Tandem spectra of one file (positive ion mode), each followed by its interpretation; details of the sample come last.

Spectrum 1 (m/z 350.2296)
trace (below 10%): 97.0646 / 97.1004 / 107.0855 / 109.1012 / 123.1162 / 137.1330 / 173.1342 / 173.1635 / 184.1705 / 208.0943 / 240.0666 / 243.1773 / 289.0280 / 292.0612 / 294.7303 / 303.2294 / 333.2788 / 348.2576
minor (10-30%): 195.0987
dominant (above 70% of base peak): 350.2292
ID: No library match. No confident formula. Fragments with one fitting formula: 137.1330 C10H17+, 123.1162 C9H15+, 109.1012 C8H13+, 107.0855 C8H11+, 97.1004 C7H13+, 97.0646 C6H9O+. tR 1168 s.

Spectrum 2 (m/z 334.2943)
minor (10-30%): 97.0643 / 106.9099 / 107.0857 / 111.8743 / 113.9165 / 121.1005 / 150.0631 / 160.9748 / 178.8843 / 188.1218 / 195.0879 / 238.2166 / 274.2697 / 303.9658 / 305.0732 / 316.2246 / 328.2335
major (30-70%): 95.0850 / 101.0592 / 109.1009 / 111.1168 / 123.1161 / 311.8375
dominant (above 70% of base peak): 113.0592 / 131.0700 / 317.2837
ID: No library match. No confident formula. Fragments with one fitting formula: 131.0700 C6H11O3+, 123.1161 C9H15+, 121.1005 C9H13+, 111.1168 C8H15+, 109.1009 C8H13+, 107.0857 C8H11+, 95.0850 C7H11+. tR 1186 s.

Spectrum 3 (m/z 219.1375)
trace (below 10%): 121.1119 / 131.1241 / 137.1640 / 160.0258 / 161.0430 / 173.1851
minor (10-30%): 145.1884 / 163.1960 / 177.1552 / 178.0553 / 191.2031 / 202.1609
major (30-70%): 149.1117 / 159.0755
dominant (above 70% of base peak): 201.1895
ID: Composition C14H19O2+; not identified further. A better scan would help confirm this. Much of the strong signal is not assigned to this ion. tR 1110 s.

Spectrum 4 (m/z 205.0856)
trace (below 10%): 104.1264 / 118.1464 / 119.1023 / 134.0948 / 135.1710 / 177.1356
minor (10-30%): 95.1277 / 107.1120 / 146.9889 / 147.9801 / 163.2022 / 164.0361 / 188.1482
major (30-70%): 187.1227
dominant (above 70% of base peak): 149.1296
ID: Best ion formula, uncertain: C12H13O3+. A better scan would help confirm this. Much of the strong signal is not assigned to this ion. tR 1262 s.

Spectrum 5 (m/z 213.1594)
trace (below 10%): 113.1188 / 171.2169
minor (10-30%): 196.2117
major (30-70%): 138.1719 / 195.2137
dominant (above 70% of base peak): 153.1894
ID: Composition C11H21N2O2+; not identified further. A better scan would help confirm this. Much of the strong signal is not assigned to this ion. tR 1165 s.

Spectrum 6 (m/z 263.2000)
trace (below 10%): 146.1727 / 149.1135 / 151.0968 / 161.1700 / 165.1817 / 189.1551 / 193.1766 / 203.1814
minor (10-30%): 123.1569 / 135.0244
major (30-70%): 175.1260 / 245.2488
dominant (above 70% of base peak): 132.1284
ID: Composition C17H27O2+; not identified further. A better scan would help confirm this. Much of the strong signal is not assigned to this ion. tR 1250 s.

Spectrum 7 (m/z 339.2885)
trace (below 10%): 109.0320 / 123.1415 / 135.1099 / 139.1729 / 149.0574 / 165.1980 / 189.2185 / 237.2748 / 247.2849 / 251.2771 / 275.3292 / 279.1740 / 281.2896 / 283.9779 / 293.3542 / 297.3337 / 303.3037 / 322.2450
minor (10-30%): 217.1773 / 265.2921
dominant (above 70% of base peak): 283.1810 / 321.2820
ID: Composition C21H39O3+; not identified further. A better scan would help confirm this. Much of the strong signal is not assigned to this ion. tR 1120 s.

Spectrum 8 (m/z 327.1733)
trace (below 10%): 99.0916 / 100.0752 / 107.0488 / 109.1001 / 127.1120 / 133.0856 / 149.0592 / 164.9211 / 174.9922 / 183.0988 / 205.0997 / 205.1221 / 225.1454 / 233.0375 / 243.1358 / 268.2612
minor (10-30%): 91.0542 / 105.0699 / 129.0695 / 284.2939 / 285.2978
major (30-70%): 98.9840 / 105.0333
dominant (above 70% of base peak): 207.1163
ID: Best ion formula, uncertain: C24H23O+. (p = 0.57). tR 1126 s.
Chance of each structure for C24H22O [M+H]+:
O=C(CC(CC=Cc1ccccc1)c1ccccc1)c1ccccc1 (in silico) 15%
none of these 85%
Peak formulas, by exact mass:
91.0542 C7H7+
105.0333 C7H5O+
105.0699 C8H9+
109.1001 C8H13+
127.1120 C8H15O+
129.0695 C10H9+
207.1163 C16H15+

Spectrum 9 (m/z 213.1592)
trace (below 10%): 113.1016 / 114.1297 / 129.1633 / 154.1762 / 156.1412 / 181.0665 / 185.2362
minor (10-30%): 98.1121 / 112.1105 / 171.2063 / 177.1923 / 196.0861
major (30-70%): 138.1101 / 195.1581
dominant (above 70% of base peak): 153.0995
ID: Best ion formula, uncertain: C11H21N2O2+. Much of the strong signal is not assigned to this ion. tR 1093 s.

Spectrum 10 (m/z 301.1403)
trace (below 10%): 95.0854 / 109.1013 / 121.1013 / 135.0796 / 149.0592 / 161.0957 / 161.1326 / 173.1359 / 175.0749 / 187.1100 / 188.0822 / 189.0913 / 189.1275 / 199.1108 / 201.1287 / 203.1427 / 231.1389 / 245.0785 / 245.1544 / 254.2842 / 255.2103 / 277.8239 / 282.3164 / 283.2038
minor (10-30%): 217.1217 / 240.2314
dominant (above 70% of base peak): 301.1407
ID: Best ion formula, uncertain: C16H22NaO4+. A better scan would help confirm this. (p = 0.76). tR 1281 s.
Peak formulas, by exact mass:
95.0854 C7H11+
109.1013 C8H13+
121.1013 C9H13+
135.0796 C9H11O+
149.0592 C9H9O2+
161.0957 C11H13O+
161.1326 C12H17+
175.0749 C11H11O2+
187.1100 C11H16NaO+
188.0822 C12H12O2+•
189.0913 C12H13O2+
189.1275 C13H17O+
199.1108 C14H15O+
203.1427 C14H19O+
217.1217 C14H17O2+
245.0785 C12H14NaO4+
301.1407 precursor

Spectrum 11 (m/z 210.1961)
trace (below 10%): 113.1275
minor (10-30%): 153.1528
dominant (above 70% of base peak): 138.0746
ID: Composition C12H24N3+; not identified further. A better scan would help confirm this. Much of the strong signal is not assigned to this ion. tR 1263 s.

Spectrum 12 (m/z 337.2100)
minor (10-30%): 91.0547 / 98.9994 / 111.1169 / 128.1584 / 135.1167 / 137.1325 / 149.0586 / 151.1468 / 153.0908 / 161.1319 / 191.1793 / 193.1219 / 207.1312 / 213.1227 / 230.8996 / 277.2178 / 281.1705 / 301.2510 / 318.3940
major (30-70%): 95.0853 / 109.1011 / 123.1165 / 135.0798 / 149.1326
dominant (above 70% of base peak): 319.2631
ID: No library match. No confident formula. Fragments with one fitting formula: 161.1319 C12H17+, 149.1326 C11H17+, 137.1325 C10H17+, 135.1167 C10H15+, 123.1165 C9H15+, 111.1169 C8H15+, 109.1011 C8H13+, 95.0853 C7H11+, 91.0547 C7H7+. Commonly read as 91.0547 (benzyl or tropylium), though other structures fit. tR 1129 s.

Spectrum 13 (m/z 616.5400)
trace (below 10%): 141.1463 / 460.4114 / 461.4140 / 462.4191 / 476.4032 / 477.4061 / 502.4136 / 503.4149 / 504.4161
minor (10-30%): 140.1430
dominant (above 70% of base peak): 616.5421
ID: Reads as inorganic or metal-containing ion. A better scan would help confirm this. (p = 0.78). tR 1245 s.

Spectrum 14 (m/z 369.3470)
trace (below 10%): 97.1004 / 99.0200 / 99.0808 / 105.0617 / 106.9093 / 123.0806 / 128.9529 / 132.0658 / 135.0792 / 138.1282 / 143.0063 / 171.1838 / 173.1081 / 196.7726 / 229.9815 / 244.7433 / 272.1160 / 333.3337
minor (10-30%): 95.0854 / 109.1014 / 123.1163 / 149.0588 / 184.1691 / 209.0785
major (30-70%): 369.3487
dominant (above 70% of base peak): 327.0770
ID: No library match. No confident formula. Fragments with one fitting formula: 138.1282 C9H16N+, 132.0658 C5H10NO3+, 123.1163 C9H15+, 123.0806 C8H11O+, 109.1014 C8H13+, 99.0808 C6H11O+, 97.1004 C7H13+, 95.0854 C7H11+. tR 1206 s.

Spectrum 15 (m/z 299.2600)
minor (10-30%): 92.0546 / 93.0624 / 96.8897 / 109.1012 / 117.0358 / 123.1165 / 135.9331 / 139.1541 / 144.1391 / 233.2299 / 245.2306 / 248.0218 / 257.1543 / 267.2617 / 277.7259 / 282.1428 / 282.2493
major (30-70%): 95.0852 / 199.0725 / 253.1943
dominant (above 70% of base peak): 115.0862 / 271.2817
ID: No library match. No confident formula. Fragments with one fitting formula: 109.1012 C8H13+, 95.0852 C7H11+. tR 1110 s.

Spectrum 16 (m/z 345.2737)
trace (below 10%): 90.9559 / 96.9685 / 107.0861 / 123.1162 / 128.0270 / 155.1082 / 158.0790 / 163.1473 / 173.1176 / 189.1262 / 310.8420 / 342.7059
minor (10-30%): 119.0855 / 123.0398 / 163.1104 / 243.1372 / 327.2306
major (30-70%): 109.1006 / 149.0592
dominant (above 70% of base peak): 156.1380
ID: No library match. No confident formula. Fragments with one fitting formula: 173.1176 C9H17O3+, 163.1473 C12H19+, 156.1380 C9H18NO+, 123.1162 C9H15+, 119.0855 C9H11+, 109.1006 C8H13+, 107.0861 C8H11+. tR 1137 s.

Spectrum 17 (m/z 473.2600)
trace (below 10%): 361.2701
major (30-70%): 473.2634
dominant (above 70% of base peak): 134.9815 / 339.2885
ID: Tentatively CCCCCCCCC=CCCCCCCCC(=O)OCC(O)COP(=O)(O)OC or a related isomer (C22H43O7P, [M+Na]+). (p = 0.54). tR 1181 s.
Chance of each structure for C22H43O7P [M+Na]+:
CCCCCCCCC=CCCCCCCCC(=O)OCC(O)COP(=O)(O)OC 54%
CCCCCCCCC=CCCCCCCCC(=O)OC(CO)COP(=O)(O)OC 8%
none of these 38%
Peak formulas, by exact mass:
134.9815 CH5NaO4P+
339.2885 C21H39O3+
361.2701 C21H38NaO3+
473.2634 precursor

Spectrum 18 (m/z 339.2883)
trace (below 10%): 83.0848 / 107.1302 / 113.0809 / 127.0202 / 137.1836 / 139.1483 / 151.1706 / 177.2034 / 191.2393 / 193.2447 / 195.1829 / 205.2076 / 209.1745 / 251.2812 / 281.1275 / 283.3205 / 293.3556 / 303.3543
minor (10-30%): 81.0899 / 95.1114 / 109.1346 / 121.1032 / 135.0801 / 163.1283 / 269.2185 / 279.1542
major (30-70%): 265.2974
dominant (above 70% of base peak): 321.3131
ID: Composition C21H39O3+; not identified further. A better scan would help confirm this. Much of the strong signal is not assigned to this ion. tR 1180 s.

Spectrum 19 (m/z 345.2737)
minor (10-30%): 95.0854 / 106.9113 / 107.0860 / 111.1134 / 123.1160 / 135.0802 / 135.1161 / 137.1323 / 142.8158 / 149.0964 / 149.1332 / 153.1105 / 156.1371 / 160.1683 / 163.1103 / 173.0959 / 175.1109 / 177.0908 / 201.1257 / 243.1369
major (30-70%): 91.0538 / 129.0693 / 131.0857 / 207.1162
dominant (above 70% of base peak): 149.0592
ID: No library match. No confident formula. Fragments with one fitting formula: 137.1323 C10H17+, 135.1161 C10H15+, 135.0802 C9H11O+, 131.0857 C10H11+, 129.0693 C10H9+, 123.1160 C9H15+, 107.0860 C8H11+, 95.0854 C7H11+, 91.0538 C7H7+. Commonly read as 91.0538 (benzyl or tropylium), though other structures fit. tR 1197 s.

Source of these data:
Organism or sample type: Homo sapiens
MS platform: LTQ Orbitrap Velos
Sample metadata: treatment: icMERS-CoV infection; method: lipidomics, positive mode, LTQ Orbitrap Velos, HSS T3 column; extract: MPLEx chloroform/methanol, organic phase; material: primary human airway epithelial cells; time: 0 h
Data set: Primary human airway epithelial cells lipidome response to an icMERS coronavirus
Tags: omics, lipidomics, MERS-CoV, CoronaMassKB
